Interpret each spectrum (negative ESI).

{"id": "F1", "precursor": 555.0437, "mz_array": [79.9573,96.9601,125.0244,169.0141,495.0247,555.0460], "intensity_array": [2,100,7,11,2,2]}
Low-mass fragments fit 125.0244 C6H5O3-. Formula candidates: C22H19O15S-, score 0.47. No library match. Collision energy 27.5.

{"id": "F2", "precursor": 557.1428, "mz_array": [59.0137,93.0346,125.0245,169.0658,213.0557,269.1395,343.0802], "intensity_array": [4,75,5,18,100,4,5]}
Low-mass fragments fit 125.0245 C6H5O3-, 93.0346 C6H5O-. Possible markers: 93.0346 (phenolate). Formula: undetermined. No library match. Collision energy 27.5.

{"id": "F3", "precursor": 553.0837, "mz_array": [59.0137,60.9931,71.0138,88.9881,89.0244,96.9601,101.0246,125.0245,192.0065,193.0140,207.0300,416.9682,463.0882,493.2281], "intensity_array": [5,15,4,100,3,30,4,5,8,10,3,2,23,6], "assignment": ["C2H3O2-","CHO3-","C3H3O2-","C2HO4-","","","","C6H5O3-","","C9H5O5-","","","C21H19O12- loss of C2H2O4",""]}
Ion formula probably C23H21O16-. Collision energy 27.5.

{"id": "F4", "precursor": 554.3458, "mz_array": [59.0138,69.1028,78.9590,152.9960,168.0428,224.0688,255.2329,256.2363,480.3093,481.3148], "intensity_array": [22,3,18,2,3,8,100,2,71,2], "assignment": ["C2H3O2-","","O3P-","","","C7H15NO5P-","C16H31O2-","","C23H47NO7P- loss of C3H6O2",""]}
Probably LPC 16:0, C24H50NO7P, as [M+CH3COO]-. Collision energy 27.5.

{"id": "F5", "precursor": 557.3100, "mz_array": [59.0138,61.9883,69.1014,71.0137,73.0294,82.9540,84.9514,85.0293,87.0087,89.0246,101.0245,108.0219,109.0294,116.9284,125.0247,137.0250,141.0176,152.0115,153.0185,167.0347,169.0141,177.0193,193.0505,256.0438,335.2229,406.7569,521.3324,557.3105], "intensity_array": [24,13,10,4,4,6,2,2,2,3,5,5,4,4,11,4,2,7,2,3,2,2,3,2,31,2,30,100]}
Precursor loses HCl to 521.3324. Low-mass fragments fit 125.0247 C6H5O3-, 109.0294 C6H5O2-, 101.0245 C4H5O3-, 89.0246 C3H5O3-, 87.0087 C3H3O3-, 85.0293 C4H5O2-, 73.0294 C3H5O2-, 71.0137 C3H3O2-, 59.0138 C2H3O2-. Formula: undetermined. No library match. Collision energy 27.5.

{"id": "F6", "precursor": 556.2759, "mz_array": [59.0138,70.0253,71.0138,73.0295,83.0138,85.0295,89.0244,99.0089,101.0245,113.0246,125.0242,131.0350,143.0347,149.0456,159.0300,161.0460,219.1751,381.2280,513.2703,514.2745], "intensity_array": [24,2,33,13,4,16,14,5,27,13,3,2,2,4,3,11,4,34,100,3], "assignment": ["C2H3O2-","","C3H3O2-","C3H5O2-","","C4H5O2-","C3H5O3-","C4H3O3-","C4H5O3-","C5H5O3-","","","","","","C6H9O5-","C15H23O-","C21H33O6- loss of C6H9NO5","C26H41O10- loss of HNCO",""]}
Ion formula probably C27H42NO11-. Collision energy 27.5.

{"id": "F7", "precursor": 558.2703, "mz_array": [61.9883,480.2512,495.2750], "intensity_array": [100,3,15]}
Ion formula probably C30H40NO9-. Collision energy 27.5.

{"id": "F8", "precursor": 553.3167, "mz_array": [150.0320,161.0249,177.0192,189.0192,198.0325,240.0424,242.0222,250.1578,254.0221,268.0374,270.0169,282.0525,287.1283,288.1365,289.1449,290.1519,295.0244,297.0039,298.0116,299.0187,381.1705,395.1860,408.1569,411.1446,425.1601,493.2933,538.2934,553.3168], "intensity_array": [5,3,4,76,5,9,5,4,17,8,11,5,5,14,7,11,5,3,79,3,19,20,9,24,3,4,14,100], "assignment": ["","C9H5O3-","C9H5O4-","","","C14H8O4-•","","","","C15H8O5-•","","","C17H19O4-","C17H20O4-•","C17H21O4-","C17H22O4-•","","","","","C23H25O5- loss of C10H20O2","C24H27O5- loss of C9H18O2","C24H24O6-•","C23H23O7- loss of C10H22","","","C32H42O7-•","C33H45O7- precursor"]}
C33H45O7-; most likely C33H46O7 as [M-H]-. No structure assigned. Collision energy 27.5.

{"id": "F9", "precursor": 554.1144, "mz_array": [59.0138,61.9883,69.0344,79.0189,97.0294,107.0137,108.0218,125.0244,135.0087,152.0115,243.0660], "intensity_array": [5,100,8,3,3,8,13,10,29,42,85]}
Formula candidates: C23H24NO15-, score 0.84. Under C23H24NO15-: assigned ions: 243.0660 C14H11O4-, 125.0244 C6H5O3-, 69.0344 C4H5O-, 59.0138 C2H3O2-. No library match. Collision energy 27.5.

{"id": "F10", "precursor": 555.2241, "mz_array": [59.0138,61.9883,71.0139,82.9543,93.0347,96.9601,101.0608,121.0295,122.0378,123.0453,125.0245,137.0249,137.0613,149.0244,150.0323,164.0477,165.0557,169.0146,180.0431,195.0662,297.1123,314.1161,326.1171,329.1395,341.1396,462.1684,477.1926,507.2024], "intensity_array": [5,100,2,2,3,15,9,5,6,4,5,2,3,30,39,7,38,2,3,24,7,3,3,8,4,3,9,57], "assignment": ["C2H3O2-","","","","","","C5H9O2-","C7H5O2-","","","C6H5O3-","","","C8H5O3-","C8H6O3-•","","C9H9O3-","","","C10H11O4-","","","","C19H21O5-","C20H21O5-","","C28H29O7- loss of C2H6O3","C29H31O8- loss of CH4O2"]}
Composition C30H35O10-; not identified further. Collision energy 27.5.

{"id": "F11", "precursor": 555.2957, "mz_array": [82.9542,123.0088,124.0167,137.0244,138.0319,139.0035,150.0325,152.0113,165.0196,179.0345,191.0707,201.0195,215.0346,329.1757,343.1909,386.7785,465.2405,483.3108,493.2228,497.2535,525.2471,555.2966], "intensity_array": [3,14,9,12,2,8,3,10,11,5,4,3,3,4,7,2,3,8,5,5,21,100], "assignment": ["","","C6H4O3-•","C7H5O3-","C7H6O3-•","","C8H6O3-•","C7H4O4-•","C8H5O4-","C9H7O4-","C11H11O3-","","C12H7O4-","C20H25O4-","C21H27O4-","","","C30H43O5- loss of C2O3","C29H33O7- loss of C3H10O","C29H37O7- loss of C3H6O","","C32H43O8- precursor"]}
Ion formula probably C32H43O8-. Collision energy 27.5.

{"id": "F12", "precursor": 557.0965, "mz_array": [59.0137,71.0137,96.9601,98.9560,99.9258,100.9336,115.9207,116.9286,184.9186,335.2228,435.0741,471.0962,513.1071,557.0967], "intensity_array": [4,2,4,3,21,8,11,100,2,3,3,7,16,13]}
Reads as inorganic or metal-containing ion. Collision energy 27.5.

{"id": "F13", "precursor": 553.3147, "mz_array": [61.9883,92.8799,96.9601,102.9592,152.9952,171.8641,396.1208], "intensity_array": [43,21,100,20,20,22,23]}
Ion formula probably C26H50O10P-. Some main peaks are unassigned, so the spectrum may be mixed. Collision energy 27.5.

{"id": "F14", "precursor": 554.2605, "mz_array": [57.0345,59.0138,61.9883,71.0138,73.0295,80.9169,82.9542,83.0140,84.9511,85.0294,89.0245,96.9600,99.0087,101.0245,113.0243,116.9287,119.0348,125.0245,161.0250,161.0457,169.0143,179.0563,331.1904,332.1933,349.2025,511.2546,512.2590,554.2617], "intensity_array": [3,25,24,22,8,7,15,3,3,10,13,6,2,19,12,2,5,25,7,17,9,5,4,6,9,100,4,15], "assignment": ["","C2H3O2-","","C3H3O2-","C3H5O2-","","","","","C4H5O2-","C3H5O3-","","","C4H5O3-","C5H5O3-","","C4H7O4-","C6H5O3-","C9H5O3-","C6H9O5-","C7H5O5-","C6H11O6-","","","C20H29O5-","C26H39O10- loss of HNCO","","C27H40NO11- precursor"]}
Ion formula probably C27H40NO11-. Collision energy 27.5.

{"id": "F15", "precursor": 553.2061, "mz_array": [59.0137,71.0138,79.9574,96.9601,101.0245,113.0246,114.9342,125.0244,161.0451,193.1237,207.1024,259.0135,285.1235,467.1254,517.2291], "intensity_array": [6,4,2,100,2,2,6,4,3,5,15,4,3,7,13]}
Precursor loses HCl to 517.2291. Low-mass fragments fit 59.0137 C2H3O2-. Formula: undetermined. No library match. Collision energy 27.5.

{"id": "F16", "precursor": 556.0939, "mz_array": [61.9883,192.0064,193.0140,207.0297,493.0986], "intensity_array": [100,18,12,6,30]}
Formula candidates: C22H22NO16-, score 0.87. Under C22H22NO16-: fragments: 207.0297 C10H7O5-, 193.0140 C9H5O5-. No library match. Collision energy 27.5.

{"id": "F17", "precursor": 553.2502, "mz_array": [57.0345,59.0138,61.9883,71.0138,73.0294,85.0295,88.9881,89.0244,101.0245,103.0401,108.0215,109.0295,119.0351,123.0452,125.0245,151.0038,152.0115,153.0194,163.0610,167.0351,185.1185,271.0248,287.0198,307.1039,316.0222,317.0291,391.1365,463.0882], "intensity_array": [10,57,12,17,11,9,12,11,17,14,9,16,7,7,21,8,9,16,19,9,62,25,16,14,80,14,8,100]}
Low-mass fragments fit 125.0245 C6H5O3-, 123.0452 C7H7O2-, 119.0351 C4H7O4-, 109.0295 C6H5O2-, 103.0401 C4H7O3-, 101.0245 C4H5O3-, 89.0244 C3H5O3-, 85.0295 C4H5O2-, 73.0294 C3H5O2-, 71.0138 C3H3O2-, 59.0138 C2H3O2-, 57.0345 C3H5O-. Formula: undetermined. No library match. Collision energy 27.5.

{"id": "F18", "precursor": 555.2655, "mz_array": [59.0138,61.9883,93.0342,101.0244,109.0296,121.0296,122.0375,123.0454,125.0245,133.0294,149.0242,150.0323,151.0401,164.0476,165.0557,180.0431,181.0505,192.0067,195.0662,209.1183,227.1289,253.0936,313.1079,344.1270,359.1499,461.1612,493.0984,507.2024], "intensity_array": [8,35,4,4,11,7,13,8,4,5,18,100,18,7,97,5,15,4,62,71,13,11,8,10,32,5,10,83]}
Low-mass fragments fit 123.0454 C7H7O2-, 109.0296 C6H5O2-, 59.0138 C2H3O2-. Formula: undetermined. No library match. Collision energy 27.5.

{"id": "F19", "precursor": 554.3013, "mz_array": [78.9589,242.0795,279.2327,280.2365,504.3092], "intensity_array": [6,4,100,3,40], "assignment": ["","","C18H31O2-","",""]}
Probably LPC 18:2, C26H50NO7P, as [M+Cl]-. Collision energy 27.5.

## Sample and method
Organism listed for the study: Ardisia japonica
Acquired on: Q Exactive
Study: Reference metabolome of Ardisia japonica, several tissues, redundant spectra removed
